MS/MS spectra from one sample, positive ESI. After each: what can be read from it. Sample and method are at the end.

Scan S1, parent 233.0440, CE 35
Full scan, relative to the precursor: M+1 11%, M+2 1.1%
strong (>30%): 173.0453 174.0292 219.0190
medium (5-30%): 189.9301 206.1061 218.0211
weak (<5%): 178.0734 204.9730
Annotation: Reads as inorganic or metal-containing ion. This scan alone may not settle the call. (p = 0.78). tR 86.0 min.

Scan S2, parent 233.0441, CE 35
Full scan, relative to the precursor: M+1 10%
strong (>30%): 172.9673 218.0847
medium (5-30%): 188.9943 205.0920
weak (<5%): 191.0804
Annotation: Reads as inorganic or metal-containing ion. This scan alone may not settle the call. (p = 0.78). tR 85.7 min.

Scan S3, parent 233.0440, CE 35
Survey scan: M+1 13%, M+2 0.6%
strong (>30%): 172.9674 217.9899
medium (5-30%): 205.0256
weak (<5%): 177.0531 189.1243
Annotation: Reads as inorganic or metal-containing ion. This scan alone may not settle the call. (p = 0.78). tR 85.8 min.

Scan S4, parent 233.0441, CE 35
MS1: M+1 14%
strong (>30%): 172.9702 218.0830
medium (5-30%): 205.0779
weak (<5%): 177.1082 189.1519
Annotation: Reads as inorganic or metal-containing ion. This scan alone may not settle the call. (p = 0.78). tR 85.7 min.

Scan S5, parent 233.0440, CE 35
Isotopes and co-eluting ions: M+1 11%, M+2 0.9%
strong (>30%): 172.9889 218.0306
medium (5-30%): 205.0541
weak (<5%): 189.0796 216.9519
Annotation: Reads as inorganic or metal-containing ion. This scan alone may not settle the call. (p = 0.78). tR 85.9 min.

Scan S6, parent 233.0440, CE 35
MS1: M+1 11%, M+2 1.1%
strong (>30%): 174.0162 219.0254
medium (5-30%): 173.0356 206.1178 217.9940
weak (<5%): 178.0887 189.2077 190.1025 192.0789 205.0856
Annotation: Reads as inorganic or metal-containing ion. This scan alone may not settle the call. (p = 0.78). tR 85.9 min.

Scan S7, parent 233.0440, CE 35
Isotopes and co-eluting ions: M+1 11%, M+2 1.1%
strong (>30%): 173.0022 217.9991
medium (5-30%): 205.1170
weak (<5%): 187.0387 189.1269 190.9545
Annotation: Reads as inorganic or metal-containing ion. This scan alone may not settle the call. (p = 0.78). tR 86.0 min.

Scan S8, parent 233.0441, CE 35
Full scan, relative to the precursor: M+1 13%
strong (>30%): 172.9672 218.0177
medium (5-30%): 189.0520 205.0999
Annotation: Reads as inorganic or metal-containing ion. This scan alone may not settle the call. (p = 0.78). tR 85.7 min.

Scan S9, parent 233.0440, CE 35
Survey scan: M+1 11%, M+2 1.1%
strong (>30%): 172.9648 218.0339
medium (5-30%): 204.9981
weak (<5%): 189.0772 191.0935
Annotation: Reads as inorganic or metal-containing ion. This scan alone may not settle the call. (p = 0.78). tR 85.9 min.

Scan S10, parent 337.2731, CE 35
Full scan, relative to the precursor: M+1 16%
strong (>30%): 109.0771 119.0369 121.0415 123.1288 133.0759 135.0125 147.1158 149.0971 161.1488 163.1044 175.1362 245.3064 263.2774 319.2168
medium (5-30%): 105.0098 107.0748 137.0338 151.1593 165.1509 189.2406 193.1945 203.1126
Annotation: Ion formula probably C21H37O3+. Another ion of the same compound would help confirm this. Much of the strong signal is not assigned to this ion. tR 85.7 min.

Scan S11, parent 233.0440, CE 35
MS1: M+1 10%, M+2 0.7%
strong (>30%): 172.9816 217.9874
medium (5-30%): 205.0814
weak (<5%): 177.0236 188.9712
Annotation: Reads as inorganic or metal-containing ion. This scan alone may not settle the call. (p = 0.78). tR 85.8 min.

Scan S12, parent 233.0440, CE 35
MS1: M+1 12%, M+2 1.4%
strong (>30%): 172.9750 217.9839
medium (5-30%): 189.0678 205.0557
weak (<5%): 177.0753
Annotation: Reads as inorganic or metal-containing ion. (p = 0.65). tR 85.8 min.

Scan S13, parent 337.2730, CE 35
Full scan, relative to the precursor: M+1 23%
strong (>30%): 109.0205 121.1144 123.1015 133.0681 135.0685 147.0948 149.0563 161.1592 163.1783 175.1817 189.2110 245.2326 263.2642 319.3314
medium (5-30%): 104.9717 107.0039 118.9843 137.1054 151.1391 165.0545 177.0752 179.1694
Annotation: Ion formula probably C21H37O3+. Another ion of the same compound would help confirm this. Much of the strong signal is not assigned to this ion. tR 85.7 min.

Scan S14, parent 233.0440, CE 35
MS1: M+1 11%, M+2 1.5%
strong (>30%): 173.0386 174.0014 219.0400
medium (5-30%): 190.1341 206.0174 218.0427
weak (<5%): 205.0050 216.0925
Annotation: Reads as inorganic or metal-containing ion. This scan alone may not settle the call. (p = 0.78). tR 86.0 min.

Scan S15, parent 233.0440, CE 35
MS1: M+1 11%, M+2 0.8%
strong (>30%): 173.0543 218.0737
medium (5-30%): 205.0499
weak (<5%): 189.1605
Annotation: Reads as inorganic or metal-containing ion. This scan alone may not settle the call. (p = 0.78). tR 85.9 min.

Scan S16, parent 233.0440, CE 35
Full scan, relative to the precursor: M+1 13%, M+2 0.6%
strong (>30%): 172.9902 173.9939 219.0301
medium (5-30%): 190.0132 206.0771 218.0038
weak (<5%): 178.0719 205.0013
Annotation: Reads as inorganic or metal-containing ion. This scan alone may not settle the call. (p = 0.78). tR 85.8 min.

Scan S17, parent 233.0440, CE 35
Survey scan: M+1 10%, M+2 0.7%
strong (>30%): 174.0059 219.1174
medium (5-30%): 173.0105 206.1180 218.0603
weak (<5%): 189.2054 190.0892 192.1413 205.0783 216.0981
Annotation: Reads as inorganic or metal-containing ion. This scan alone may not settle the call. (p = 0.78). tR 85.8 min.

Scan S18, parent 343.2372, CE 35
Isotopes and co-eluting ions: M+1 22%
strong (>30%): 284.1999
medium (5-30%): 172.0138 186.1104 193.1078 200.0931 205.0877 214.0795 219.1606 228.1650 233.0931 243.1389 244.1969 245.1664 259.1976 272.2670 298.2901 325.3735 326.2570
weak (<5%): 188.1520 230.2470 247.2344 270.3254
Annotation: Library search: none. Candidate ion formulas, none certain: C21H31N2O2+ (23% of fragment height). tR 85.8 min.

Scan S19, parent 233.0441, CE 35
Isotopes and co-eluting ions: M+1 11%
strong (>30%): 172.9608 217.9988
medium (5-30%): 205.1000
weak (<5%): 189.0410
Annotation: Reads as inorganic or metal-containing ion. This scan alone may not settle the call. (p = 0.78). tR 85.7 min.

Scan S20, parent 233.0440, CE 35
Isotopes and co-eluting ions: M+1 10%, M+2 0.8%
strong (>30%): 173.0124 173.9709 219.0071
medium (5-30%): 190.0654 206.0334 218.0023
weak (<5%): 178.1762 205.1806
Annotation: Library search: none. Formula: undetermined. Mass differences fit HCN to 206.0334, C3H9N to 173.9709. tR 85.9 min.

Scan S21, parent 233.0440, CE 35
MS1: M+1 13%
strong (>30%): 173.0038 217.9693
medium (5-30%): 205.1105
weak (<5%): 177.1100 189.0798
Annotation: Reads as inorganic or metal-containing ion. This scan alone may not settle the call. (p = 0.78). tR 85.8 min.

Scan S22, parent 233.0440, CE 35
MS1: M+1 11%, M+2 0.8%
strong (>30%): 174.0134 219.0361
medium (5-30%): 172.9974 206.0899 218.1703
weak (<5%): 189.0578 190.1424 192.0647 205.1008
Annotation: Reads as inorganic or metal-containing ion. This scan alone may not settle the call. (p = 0.78). tR 85.9 min.

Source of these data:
Listed for the study as a whole: Petroselinum crispum, blank sample
Acquired on: LTQ-FT (Thermo Fisher Scientific)
Sample: tissue: root; organism: Petroselinum crispum; cultivar: Paramount; treatment: cultivation shelf grown, 34S labeled
Study: LC-MS analysis of parsley
Repository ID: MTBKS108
